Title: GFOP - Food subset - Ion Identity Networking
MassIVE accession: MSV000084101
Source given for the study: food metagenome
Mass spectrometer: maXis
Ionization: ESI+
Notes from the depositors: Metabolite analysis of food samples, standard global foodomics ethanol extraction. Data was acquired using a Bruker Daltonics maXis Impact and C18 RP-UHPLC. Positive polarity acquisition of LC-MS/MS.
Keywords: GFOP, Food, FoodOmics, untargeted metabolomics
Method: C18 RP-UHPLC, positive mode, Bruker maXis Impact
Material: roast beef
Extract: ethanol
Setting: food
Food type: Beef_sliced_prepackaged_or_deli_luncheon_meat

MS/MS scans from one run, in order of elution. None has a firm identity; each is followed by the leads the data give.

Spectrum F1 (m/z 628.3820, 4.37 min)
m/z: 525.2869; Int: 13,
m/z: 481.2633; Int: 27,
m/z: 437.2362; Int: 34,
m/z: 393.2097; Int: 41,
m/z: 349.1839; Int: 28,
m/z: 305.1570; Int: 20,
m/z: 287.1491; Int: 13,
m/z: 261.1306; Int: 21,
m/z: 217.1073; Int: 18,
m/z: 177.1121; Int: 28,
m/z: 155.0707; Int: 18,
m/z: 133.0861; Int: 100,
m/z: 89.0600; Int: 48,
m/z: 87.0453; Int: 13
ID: By mass alone: 155.0707 C8H11O3+, 89.0600 C4H9O2+. Often a marker: 89.0600 (polyethylene glycol unit); isomers are possible.

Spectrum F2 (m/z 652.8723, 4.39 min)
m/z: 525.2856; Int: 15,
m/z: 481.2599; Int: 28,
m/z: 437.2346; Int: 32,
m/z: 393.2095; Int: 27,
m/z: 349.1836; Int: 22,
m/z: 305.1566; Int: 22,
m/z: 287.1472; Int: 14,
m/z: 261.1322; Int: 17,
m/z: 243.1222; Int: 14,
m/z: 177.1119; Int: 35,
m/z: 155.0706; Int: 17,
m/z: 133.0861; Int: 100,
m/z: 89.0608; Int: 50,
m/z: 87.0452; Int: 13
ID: By mass alone: 155.0706 C8H11O3+.

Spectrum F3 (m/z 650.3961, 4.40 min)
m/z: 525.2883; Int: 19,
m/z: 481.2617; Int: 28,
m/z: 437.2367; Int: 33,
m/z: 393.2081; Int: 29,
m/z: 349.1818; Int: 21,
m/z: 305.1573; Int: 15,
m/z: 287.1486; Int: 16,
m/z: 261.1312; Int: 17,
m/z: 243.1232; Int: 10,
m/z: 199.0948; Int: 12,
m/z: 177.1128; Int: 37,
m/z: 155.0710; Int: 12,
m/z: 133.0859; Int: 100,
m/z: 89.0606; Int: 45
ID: By mass alone: 155.0710 C8H11O3+.

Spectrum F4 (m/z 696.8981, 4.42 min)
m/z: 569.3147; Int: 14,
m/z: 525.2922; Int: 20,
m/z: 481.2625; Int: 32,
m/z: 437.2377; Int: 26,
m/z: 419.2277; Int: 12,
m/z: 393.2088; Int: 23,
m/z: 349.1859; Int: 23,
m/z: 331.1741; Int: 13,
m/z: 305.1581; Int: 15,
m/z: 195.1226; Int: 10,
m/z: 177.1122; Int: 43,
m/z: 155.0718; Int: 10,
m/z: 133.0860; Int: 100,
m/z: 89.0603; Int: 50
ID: By mass alone: 89.0603 C4H9O2+. Often a marker: 89.0603 (polyethylene glycol unit); isomers are possible.

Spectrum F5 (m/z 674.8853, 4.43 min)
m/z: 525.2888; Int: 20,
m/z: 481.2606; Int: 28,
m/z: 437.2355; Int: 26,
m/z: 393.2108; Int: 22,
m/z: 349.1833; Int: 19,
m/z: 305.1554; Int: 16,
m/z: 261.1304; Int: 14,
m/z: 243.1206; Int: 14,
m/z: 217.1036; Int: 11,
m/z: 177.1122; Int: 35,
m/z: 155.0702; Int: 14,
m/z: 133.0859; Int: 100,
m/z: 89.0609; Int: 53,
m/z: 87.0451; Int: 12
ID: By mass alone: 155.0702 C8H11O3+.

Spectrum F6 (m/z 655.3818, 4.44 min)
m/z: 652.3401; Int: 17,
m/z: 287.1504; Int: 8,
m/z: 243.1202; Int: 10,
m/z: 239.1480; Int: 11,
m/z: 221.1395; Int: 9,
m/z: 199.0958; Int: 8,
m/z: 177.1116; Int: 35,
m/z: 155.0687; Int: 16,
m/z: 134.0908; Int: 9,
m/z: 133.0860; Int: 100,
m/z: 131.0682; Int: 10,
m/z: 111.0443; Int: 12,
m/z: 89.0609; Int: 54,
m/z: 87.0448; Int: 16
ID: By mass alone: 111.0443 C6H7O2+, 87.0448 C4H7O2+.

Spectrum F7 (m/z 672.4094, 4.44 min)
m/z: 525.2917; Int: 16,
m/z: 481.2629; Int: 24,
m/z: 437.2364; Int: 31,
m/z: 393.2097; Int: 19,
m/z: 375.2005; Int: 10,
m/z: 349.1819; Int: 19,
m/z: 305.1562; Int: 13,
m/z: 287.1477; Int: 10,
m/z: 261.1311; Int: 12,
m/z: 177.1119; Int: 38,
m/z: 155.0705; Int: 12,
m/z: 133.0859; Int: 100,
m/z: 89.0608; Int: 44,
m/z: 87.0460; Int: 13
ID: By mass alone: 155.0705 C8H11O3+.

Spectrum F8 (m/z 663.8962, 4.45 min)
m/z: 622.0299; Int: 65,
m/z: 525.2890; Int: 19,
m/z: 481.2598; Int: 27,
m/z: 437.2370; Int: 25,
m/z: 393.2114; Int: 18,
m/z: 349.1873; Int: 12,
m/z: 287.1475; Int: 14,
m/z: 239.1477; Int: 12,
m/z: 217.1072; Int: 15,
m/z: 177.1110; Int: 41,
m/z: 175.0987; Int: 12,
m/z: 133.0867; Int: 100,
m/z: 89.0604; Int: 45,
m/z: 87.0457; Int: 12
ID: By mass alone: 89.0604 C4H9O2+. Often a marker: 89.0604 (polyethylene glycol unit); isomers are possible.

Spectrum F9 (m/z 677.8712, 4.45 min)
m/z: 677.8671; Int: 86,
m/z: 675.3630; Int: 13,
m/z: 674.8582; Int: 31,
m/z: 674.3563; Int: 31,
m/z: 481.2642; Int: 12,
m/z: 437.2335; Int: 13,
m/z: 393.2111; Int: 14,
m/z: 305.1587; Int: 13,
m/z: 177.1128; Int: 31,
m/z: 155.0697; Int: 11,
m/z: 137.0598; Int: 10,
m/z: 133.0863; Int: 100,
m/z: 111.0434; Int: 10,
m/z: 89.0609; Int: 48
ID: No annotation.

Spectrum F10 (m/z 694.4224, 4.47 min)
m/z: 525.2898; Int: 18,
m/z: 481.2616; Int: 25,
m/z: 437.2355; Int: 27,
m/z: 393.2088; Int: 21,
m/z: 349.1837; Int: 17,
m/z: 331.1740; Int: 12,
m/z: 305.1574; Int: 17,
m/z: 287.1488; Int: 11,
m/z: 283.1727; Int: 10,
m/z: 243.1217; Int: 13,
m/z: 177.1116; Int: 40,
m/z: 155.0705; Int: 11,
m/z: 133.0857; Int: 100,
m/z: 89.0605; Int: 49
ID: By mass alone: 155.0705 C8H11O3+.

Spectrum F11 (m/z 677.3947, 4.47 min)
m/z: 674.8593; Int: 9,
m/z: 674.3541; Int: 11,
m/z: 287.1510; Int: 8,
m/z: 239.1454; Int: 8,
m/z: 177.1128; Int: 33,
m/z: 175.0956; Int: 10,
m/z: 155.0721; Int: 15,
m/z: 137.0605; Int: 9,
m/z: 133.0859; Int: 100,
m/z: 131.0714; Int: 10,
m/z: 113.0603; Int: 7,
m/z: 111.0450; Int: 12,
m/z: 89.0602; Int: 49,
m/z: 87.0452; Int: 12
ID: By mass alone: 137.0605 C8H9O2+, 113.0603 C6H9O2+, 89.0602 C4H9O2+. Often a marker: 89.0602 (polyethylene glycol unit); isomers are possible.

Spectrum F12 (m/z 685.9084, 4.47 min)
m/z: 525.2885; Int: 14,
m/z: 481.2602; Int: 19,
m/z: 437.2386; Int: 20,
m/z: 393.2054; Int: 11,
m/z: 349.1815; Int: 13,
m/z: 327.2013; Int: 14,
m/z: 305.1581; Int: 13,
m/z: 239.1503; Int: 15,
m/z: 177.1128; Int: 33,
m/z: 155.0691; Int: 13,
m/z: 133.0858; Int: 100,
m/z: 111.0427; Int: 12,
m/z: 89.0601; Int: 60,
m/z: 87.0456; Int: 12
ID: By mass alone: 89.0601 C4H9O2+. Often a marker: 89.0601 (polyethylene glycol unit); isomers are possible.

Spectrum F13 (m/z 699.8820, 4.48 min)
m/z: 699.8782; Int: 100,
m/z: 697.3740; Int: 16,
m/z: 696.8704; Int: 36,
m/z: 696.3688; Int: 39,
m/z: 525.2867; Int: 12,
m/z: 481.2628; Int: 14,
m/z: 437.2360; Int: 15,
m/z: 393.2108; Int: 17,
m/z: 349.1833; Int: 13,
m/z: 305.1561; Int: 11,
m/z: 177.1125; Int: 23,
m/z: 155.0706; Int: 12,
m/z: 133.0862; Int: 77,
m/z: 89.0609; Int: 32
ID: By mass alone: 155.0706 C8H11O3+.

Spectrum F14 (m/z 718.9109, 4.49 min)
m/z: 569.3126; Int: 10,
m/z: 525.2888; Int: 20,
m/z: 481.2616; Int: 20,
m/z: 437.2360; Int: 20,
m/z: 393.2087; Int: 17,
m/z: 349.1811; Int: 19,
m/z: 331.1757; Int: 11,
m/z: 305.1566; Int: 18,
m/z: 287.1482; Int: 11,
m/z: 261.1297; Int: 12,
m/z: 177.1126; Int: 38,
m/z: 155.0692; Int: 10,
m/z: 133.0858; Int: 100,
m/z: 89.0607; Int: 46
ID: No confident match or formula.

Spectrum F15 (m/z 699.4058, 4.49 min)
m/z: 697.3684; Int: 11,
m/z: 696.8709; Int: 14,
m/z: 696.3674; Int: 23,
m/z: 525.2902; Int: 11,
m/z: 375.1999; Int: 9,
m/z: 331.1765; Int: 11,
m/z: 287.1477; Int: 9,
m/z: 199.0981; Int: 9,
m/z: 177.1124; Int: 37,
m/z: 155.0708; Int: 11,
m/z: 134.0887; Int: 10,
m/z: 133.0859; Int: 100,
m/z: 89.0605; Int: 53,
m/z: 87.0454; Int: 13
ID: By mass alone: 155.0708 C8H11O3+.

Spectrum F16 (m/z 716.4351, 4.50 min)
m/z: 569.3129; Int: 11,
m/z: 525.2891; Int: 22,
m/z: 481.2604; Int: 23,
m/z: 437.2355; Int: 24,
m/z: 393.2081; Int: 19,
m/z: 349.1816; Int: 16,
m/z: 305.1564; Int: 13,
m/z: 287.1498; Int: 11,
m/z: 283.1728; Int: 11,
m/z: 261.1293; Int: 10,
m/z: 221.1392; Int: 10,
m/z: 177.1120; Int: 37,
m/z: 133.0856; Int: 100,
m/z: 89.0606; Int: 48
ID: Not annotated.

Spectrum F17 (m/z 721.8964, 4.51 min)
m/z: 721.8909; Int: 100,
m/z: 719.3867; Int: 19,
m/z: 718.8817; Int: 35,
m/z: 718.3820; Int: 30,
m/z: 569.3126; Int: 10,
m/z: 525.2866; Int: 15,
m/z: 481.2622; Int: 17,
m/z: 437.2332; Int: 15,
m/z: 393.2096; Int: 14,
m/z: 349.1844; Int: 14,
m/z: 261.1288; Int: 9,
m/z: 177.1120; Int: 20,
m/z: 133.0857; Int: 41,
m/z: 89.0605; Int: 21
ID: By mass alone: 89.0605 C4H9O2+. Often a marker: 89.0605 (polyethylene glycol unit); isomers are possible.

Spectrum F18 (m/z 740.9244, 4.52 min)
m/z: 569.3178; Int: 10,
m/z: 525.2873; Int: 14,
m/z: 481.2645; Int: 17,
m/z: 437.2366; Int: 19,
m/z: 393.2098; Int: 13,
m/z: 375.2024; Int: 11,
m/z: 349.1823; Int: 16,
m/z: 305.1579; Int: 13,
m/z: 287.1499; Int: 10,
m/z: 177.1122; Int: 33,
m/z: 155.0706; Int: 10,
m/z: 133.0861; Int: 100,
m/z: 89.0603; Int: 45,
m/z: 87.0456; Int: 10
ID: By mass alone: 155.0706 C8H11O3+, 89.0603 C4H9O2+. Often a marker: 89.0603 (polyethylene glycol unit); isomers are possible.

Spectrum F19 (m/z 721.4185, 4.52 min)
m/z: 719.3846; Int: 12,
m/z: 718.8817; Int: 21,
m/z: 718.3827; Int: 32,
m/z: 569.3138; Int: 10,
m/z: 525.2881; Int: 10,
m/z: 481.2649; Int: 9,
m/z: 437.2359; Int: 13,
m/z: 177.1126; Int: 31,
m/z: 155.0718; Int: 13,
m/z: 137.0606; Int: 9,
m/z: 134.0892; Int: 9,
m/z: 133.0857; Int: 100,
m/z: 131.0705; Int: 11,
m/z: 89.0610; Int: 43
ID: By mass alone: 131.0705 C6H11O3+.

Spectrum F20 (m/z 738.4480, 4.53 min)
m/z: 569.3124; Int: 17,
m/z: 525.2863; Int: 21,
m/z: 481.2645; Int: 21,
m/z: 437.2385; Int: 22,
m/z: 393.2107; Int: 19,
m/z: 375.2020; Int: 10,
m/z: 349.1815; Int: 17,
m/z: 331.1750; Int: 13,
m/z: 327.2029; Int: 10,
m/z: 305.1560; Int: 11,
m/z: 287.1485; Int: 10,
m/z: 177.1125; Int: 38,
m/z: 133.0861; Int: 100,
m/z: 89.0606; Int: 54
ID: Not annotated.

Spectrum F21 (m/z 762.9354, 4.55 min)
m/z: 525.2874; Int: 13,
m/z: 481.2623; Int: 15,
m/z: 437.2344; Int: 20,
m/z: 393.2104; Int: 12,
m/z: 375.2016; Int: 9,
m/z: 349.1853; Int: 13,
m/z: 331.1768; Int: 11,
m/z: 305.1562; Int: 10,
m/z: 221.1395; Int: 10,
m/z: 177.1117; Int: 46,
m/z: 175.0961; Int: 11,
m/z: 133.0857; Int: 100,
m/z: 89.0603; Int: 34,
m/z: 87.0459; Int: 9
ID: By mass alone: 89.0603 C4H9O2+. Often a marker: 89.0603 (polyethylene glycol unit); isomers are possible.

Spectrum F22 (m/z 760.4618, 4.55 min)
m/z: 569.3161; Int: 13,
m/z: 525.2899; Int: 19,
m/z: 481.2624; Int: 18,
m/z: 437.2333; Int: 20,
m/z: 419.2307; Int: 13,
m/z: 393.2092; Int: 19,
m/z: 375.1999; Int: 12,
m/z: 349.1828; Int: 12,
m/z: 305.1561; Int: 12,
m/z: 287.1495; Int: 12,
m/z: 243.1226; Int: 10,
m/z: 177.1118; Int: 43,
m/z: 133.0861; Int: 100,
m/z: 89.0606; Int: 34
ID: Unassigned.

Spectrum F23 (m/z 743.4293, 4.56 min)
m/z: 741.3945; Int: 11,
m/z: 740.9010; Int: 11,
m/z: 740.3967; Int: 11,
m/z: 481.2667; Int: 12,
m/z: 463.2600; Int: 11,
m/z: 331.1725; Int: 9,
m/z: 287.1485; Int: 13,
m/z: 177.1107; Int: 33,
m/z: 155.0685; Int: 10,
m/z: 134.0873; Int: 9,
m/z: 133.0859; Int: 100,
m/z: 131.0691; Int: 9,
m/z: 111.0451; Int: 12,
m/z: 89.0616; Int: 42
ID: No confident match or formula.

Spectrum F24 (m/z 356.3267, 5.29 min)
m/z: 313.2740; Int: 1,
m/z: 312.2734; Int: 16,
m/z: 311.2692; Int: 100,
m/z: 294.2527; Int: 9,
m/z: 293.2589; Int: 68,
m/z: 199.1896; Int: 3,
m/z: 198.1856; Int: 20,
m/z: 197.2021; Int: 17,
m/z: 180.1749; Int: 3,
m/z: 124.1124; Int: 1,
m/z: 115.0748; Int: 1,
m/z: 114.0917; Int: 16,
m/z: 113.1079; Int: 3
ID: Mass differences fit C2H7N to 311.2692. Ranked ion formulas (unconfirmed): C20H42N3O2+ (score 0.55, explains 81%). Top candidate: [M+H]+ of C20H41N3O2. Assuming C20H42N3O2+: fragments: 311.2692 C18H35N2O2+, 293.2589 C18H33N2O+, 198.1856 C12H24NO+, 197.2021 C12H25N2+, 114.0917 C6H12NO+.

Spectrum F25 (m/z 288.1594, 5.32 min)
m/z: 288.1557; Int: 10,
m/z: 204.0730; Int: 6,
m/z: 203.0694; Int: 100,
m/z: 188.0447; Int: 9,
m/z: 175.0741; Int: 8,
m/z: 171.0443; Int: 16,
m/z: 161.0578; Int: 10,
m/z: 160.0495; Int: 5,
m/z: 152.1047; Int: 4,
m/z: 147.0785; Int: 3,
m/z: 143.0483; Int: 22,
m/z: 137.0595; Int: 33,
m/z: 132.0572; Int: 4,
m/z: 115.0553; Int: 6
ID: Best ion formula, uncertain: C17H22NO3+. This ion alone may not settle the call.

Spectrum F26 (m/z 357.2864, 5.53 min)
m/z: 357.2860; Int: 75 (precursor),
m/z: 341.2634; Int: 5,
m/z: 340.2602; Int: 30 (C18H34N3O3+),
m/z: 298.2384; Int: 27 (C17H32NO3+ (*CCCC(NC(=O)CCCCCCCCC)C(=O)OCC)),
m/z: 266.2215; Int: 4,
m/z: 187.1245; Int: 8,
m/z: 186.1235; Int: 100 (C8H16N3O2+ (*C(CCCN=C(N)N)C(=O)OCC)),
m/z: 172.1693; Int: 8 (C10H22NO+ (*NC(=O)CCCCCCCCC)),
m/z: 169.0977; Int: 5 (C8H13N2O2+),
m/z: 158.0927; Int: 25 (C6H12N3O2+),
m/z: 155.1430; Int: 6 (C10H19O+ (*C(=O)CCCCCCCCC)),
m/z: 144.1014; Int: 33 (C7H14NO2+),
m/z: 112.0879; Int: 17 (C5H10N3+),
m/z: 70.0669; Int: 6
ID: [M+H]+ of C18H36N4O3, probably CCCCCCCCCC(=O)NC(CCCN=C(N)N)C(=O)OCC. Class: Carboxylic acids and derivatives. Estimated probability 0.78.
Structure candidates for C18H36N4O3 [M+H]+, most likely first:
  CCCCCCCCCC(=O)NC(CCCN=C(N)N)C(=O)OCC: 78%
  none of these: 22%

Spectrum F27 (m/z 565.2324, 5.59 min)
m/z: 313.1288; Int: 2,
m/z: 312.1201; Int: 11 (C16H19NNaO4+),
m/z: 296.1205; Int: 3,
m/z: 295.1119; Int: 17,
m/z: 294.1103; Int: 100 (C16H17NNaO3+)
ID: Best ion formula, uncertain: C32H34N2NaO6+. Estimated probability 0.88.

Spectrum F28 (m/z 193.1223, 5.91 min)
m/z: 147.1170; Int: 29 (C11H15+),
m/z: 142.0767; Int: 9,
m/z: 137.0597; Int: 54 (C8H9O2+),
m/z: 119.0856; Int: 19 (C9H11+),
m/z: 119.0493; Int: 19 (C8H7O+),
m/z: 109.0664; Int: 12,
m/z: 105.0703; Int: 40 (C8H9+),
m/z: 105.0449; Int: 59,
m/z: 95.0498; Int: 16 (C6H7O+),
m/z: 93.0708; Int: 24 (C7H9+),
m/z: 91.0550; Int: 100 (C7H7+),
m/z: 81.0709; Int: 13 (C6H9+),
m/z: 79.0565; Int: 14,
m/z: 77.0401; Int: 12
ID: Tentatively Senkyunolide A, CCCCC1OC(=O)C2=C1CCC=C2 (C12H16O2, [M+H]+). Estimated probability 0.57.
Structure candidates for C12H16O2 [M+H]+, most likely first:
  Senkyunolide A, CCCCC1OC(=O)C2=C1CCC=C2: 57%
  3-butan-2-yl-4,5-dihydro-3H-2-benzofuran-1-one, CCC(C)C1OC(=O)C2=C1CCC=C2: 5%
  none of these: 38%

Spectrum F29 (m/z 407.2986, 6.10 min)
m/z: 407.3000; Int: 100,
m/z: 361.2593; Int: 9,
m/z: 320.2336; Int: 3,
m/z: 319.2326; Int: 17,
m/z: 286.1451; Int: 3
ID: Ion formula C20H40N4NaO3+; adduct and structure open. This ion alone may not settle the call.
